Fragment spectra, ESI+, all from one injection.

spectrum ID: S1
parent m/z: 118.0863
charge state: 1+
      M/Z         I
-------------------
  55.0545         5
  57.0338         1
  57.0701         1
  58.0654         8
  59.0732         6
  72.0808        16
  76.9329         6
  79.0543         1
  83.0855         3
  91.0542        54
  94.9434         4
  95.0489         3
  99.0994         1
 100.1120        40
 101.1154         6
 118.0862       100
Ion formula C5H12NO2+; adduct and structure open. tR 0.2 min.

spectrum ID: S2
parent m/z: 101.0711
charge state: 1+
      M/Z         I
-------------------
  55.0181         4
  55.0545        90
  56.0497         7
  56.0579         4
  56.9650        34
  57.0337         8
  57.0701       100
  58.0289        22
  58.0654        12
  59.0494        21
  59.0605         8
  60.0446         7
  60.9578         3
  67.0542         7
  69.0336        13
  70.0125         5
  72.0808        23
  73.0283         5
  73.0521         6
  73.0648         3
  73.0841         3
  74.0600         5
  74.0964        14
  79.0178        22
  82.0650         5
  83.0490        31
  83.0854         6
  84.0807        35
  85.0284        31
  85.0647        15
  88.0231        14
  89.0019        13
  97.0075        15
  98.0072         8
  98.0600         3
Likely formula C4H8N2O ([M+H]+, ion C4H9N2O+). tR 0.2 min.

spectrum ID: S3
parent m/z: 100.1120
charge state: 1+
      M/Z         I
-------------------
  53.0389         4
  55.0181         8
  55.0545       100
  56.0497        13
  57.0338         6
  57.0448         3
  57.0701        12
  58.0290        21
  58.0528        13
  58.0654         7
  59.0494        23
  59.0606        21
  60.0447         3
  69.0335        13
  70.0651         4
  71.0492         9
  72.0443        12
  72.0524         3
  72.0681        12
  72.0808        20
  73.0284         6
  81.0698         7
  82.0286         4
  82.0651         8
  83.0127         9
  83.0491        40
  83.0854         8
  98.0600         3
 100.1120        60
Likely formula C6H13N ([M+H]+, ion C6H14N+). tR 0.2 min.

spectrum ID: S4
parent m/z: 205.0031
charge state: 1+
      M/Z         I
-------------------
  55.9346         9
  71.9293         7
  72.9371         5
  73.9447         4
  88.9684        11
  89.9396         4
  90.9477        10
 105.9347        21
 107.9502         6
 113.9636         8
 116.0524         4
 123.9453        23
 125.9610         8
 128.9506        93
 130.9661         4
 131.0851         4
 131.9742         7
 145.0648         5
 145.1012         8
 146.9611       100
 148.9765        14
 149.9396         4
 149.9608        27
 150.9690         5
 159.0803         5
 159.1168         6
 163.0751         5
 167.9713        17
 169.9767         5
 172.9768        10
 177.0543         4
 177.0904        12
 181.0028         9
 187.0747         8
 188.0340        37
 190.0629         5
Likely inorganic or metal-containing ion. tR 0.3 min.

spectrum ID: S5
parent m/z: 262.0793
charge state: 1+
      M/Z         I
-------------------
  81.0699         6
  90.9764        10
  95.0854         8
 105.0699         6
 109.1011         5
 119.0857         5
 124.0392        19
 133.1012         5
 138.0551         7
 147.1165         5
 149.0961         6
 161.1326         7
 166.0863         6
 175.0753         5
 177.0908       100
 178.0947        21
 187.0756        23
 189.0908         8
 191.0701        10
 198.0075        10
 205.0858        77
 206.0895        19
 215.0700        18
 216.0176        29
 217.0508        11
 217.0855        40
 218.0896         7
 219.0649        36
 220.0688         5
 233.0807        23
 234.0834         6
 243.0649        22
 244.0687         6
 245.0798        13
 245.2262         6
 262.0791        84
Best ion formula, uncertain: C14H13O5+. The selected precursor is its M+1 isotope peak. tR 0.4 min.

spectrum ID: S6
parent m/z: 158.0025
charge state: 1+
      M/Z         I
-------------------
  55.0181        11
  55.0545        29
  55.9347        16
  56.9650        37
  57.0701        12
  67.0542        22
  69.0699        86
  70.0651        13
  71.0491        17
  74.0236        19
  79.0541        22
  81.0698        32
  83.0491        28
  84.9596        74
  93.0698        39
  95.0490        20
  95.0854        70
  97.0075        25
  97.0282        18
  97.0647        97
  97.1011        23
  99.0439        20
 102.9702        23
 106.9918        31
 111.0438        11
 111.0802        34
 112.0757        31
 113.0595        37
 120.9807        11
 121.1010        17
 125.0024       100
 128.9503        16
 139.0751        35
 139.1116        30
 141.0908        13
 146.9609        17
Fragments with one fitting formula: 97.0282 C5H5O2+, 55.0181 C3H3O+. tR 0.4 min.

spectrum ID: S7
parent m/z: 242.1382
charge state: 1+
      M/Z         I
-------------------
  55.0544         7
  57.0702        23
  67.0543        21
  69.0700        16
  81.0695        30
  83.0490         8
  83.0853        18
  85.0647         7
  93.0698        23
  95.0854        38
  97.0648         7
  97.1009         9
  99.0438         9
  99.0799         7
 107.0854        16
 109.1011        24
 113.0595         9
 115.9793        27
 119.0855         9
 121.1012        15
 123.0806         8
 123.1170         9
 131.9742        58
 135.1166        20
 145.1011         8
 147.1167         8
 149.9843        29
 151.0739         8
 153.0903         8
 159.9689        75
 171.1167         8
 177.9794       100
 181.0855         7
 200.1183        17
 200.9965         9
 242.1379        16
Ion formula C12H20NO4+; adduct and structure open. A better scan would help confirm this. Some main peaks are unassigned, so the spectrum may be mixed. tR 0.4 min.

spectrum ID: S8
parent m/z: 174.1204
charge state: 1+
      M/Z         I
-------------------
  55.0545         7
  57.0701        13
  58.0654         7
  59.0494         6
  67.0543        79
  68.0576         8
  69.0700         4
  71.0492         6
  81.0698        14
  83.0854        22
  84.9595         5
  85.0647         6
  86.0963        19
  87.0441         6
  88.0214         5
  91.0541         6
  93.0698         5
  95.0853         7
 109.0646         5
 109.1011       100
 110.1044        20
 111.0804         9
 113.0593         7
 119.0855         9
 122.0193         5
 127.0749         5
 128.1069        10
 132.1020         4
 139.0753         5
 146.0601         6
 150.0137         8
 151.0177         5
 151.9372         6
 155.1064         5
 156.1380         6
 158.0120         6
Not annotated. tR 2.0 min.

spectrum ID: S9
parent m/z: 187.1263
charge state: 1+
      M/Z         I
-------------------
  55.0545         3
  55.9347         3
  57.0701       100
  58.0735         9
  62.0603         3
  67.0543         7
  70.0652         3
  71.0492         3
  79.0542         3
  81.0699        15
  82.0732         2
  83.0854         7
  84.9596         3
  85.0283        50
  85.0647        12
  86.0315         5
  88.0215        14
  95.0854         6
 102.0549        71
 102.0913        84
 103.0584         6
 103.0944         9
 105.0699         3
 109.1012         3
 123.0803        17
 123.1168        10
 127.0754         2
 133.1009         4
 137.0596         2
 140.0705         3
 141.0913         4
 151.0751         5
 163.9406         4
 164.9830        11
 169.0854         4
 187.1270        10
Best ion formula, uncertain: C9H19N2S+. The call may need more than this one scan. Some main peaks are unassigned, so the spectrum may be mixed. tR 2.1 min.

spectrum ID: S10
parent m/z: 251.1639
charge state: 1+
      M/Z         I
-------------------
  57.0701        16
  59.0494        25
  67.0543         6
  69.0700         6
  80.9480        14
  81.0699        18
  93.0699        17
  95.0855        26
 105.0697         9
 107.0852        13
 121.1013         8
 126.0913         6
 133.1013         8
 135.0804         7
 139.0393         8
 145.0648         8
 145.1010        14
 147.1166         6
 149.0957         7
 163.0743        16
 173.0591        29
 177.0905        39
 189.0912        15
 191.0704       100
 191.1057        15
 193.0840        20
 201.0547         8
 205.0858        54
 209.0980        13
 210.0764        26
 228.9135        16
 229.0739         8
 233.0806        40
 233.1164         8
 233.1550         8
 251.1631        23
Likely formula C15H22O3 ([M+H]+, ion C15H23O3+). tR 3.0 min.

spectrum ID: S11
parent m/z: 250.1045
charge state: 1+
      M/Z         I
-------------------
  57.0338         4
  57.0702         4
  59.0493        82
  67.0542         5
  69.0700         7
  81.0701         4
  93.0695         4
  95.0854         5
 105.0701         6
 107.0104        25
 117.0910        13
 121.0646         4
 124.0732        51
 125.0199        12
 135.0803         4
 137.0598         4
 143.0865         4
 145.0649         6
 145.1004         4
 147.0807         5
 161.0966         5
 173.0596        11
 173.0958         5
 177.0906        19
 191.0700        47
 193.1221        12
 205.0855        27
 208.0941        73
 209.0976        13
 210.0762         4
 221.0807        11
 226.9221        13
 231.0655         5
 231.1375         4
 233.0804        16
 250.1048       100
Best ion formula, uncertain: C11H17NNaO4+. tR 3.2 min.
Peaks:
- m/z 250.1048 C11H17NNaO4+ precursor
- m/z 208.0941 C9H15NNaO3+
- m/z 191.0700 C11H11O3+
- m/z 177.0906 C11H13O2+
- m/z 173.0596 C11H9O2+
- m/z 161.0966 C11H13O+
- m/z 147.0807 C10H11O+
- m/z 145.0649 C10H9O+
- m/z 137.0598 C8H9O2+
- m/z 135.0803 C9H11O+
- m/z 125.0199 C4H6NaO3+
- m/z 124.0732 C5H11NNaO+
- m/z 121.0646 C8H9O+
- m/z 117.0910 C6H13O2+
- m/z 107.0104 C4H4NaO2+
- m/z 105.0701 C8H9+
- m/z 95.0854 C7H11+
- m/z 93.0695 C7H9+
- m/z 81.0701 C6H9+
- m/z 69.0700 C5H9+
- m/z 67.0542 C5H7+
- m/z 59.0493 C3H7O+
- m/z 57.0702 C4H9+
- m/z 57.0338 C3H5O+

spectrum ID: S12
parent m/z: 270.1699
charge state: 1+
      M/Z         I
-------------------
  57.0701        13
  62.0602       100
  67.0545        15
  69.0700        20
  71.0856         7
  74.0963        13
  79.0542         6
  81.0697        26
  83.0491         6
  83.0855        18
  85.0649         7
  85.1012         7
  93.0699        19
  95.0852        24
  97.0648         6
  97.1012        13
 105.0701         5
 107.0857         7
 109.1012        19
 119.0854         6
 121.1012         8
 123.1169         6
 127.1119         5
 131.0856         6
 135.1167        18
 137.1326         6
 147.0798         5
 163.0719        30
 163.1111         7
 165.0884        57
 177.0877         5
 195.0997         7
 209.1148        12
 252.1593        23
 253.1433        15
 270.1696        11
Tentatively the lipid NAE 12:3;O2 (C14H23NO4, [M+H]+). tR 3.3 min.
Peaks:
- m/z 270.1696 C14H24NO4+ precursor
- m/z 253.1433 C14H21O4+
- m/z 252.1593 C14H22NO3+
- m/z 163.1111 C11H15O+
- m/z 147.0798 C10H11O+
- m/z 137.1326 C10H17+
- m/z 135.1167 C10H15+
- m/z 131.0856 C10H11+
- m/z 127.1119 C8H15O+
- m/z 123.1169 C9H15+
- m/z 121.1012 C9H13+
- m/z 119.0854 C9H11+
- m/z 109.1012 C8H13+
- m/z 107.0857 C8H11+
- m/z 105.0701 C8H9+
- m/z 97.1012 C7H13+
- m/z 97.0648 C6H9O+
- m/z 95.0852 C7H11+
- m/z 93.0699 C7H9+
- m/z 85.1012 C6H13+
- m/z 85.0649 C5H9O+
- m/z 83.0855 C6H11+
- m/z 83.0491 C5H7O+
- m/z 81.0697 C6H9+
- m/z 79.0542 C6H7+
- m/z 74.0963 C4H12N+
- m/z 71.0856 C5H11+
- m/z 69.0700 C5H9+
- m/z 67.0545 C5H7+
- m/z 62.0602 C2H8NO+
- m/z 57.0701 C4H9+

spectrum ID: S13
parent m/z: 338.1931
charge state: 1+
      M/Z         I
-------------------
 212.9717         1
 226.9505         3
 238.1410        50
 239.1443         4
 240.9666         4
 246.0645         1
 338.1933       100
Best ion formula, uncertain: C16H29NNaO5+. tR 3.4 min.
Peaks:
- m/z 338.1933 C16H29NNaO5+ precursor
- m/z 238.1410 C11H21NNaO3+

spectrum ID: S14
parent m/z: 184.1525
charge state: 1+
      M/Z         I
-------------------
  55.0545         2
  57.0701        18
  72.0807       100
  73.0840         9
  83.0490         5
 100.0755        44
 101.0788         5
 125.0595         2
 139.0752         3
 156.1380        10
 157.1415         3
Ion formula C10H19N2O+; adduct and structure open. The selected precursor is its M+1 isotope peak. tR 3.5 min.

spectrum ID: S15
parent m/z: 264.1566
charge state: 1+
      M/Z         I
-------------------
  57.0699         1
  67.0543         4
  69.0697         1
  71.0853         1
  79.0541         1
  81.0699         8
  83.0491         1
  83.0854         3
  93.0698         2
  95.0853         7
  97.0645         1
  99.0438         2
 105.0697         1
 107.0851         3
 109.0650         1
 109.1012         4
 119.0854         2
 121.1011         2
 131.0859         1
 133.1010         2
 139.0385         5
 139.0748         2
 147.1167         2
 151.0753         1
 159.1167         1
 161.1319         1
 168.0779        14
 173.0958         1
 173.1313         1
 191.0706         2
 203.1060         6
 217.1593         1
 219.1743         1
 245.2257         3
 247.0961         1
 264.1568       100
Likely formula C13H23NO3 ([M+Na]+, ion C13H23NNaO3+). Another ion of the same compound would help confirm this. tR 3.7 min.
Peaks:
- m/z 264.1568 C13H23NNaO3+ precursor
- m/z 173.0958 C12H13O+
- m/z 161.1319 C12H17+
- m/z 159.1167 C12H15+
- m/z 151.0753 C9H11O2+
- m/z 147.1167 C11H15+
- m/z 139.0748 C8H11O2+
- m/z 139.0385 C7H7O3+
- m/z 133.1010 C10H13+
- m/z 131.0859 C10H11+
- m/z 121.1011 C9H13+
- m/z 119.0854 C9H11+
- m/z 109.1012 C8H13+
- m/z 109.0650 C7H9O+
- m/z 107.0851 C8H11+
- m/z 105.0697 C8H9+
- m/z 99.0438 C5H7O2+
- m/z 97.0645 C6H9O+
- m/z 95.0853 C7H11+
- m/z 93.0698 C7H9+
- m/z 83.0854 C6H11+
- m/z 83.0491 C5H7O+
- m/z 81.0699 C6H9+
- m/z 79.0541 C6H7+
- m/z 71.0853 C5H11+
- m/z 69.0697 C5H9+
- m/z 67.0543 C5H7+
- m/z 57.0699 C4H9+

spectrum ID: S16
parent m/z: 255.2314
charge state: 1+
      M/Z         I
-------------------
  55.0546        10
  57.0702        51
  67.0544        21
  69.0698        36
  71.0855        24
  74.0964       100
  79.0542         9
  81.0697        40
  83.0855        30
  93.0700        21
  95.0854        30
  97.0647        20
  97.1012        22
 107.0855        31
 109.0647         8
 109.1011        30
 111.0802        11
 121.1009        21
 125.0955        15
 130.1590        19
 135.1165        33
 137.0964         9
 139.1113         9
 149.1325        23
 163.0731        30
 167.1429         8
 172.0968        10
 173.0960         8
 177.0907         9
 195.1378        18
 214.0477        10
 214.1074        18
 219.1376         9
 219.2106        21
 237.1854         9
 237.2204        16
Ion formula C16H31O2+; adduct and structure open. tR 3.7 min.
Peaks:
- m/z 237.2204 C16H29O+
- m/z 219.2106 C16H27+
- m/z 167.1429 C11H19O+
- m/z 139.1113 C9H15O+
- m/z 137.0964 C9H13O+
- m/z 135.1165 C10H15+
- m/z 125.0955 C8H13O+
- m/z 121.1009 C9H13+
- m/z 111.0802 C7H11O+
- m/z 109.1011 C8H13+
- m/z 109.0647 C7H9O+
- m/z 107.0855 C8H11+
- m/z 97.1012 C7H13+
- m/z 97.0647 C6H9O+
- m/z 95.0854 C7H11+
- m/z 93.0700 C7H9+
- m/z 83.0855 C6H11+
- m/z 81.0697 C6H9+
- m/z 79.0542 C6H7+
- m/z 71.0855 C5H11+
- m/z 69.0698 C5H9+
- m/z 67.0544 C5H7+
- m/z 57.0702 C4H9+
- m/z 55.0546 C4H7+

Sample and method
Instrument: Q Exactive
Study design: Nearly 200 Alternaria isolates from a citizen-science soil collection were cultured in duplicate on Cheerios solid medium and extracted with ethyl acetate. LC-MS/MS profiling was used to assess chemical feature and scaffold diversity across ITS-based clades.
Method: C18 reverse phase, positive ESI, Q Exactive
Run type: standard
Extract: ethyl acetate
Data set: Chemical and Genetic Fungal Diversity
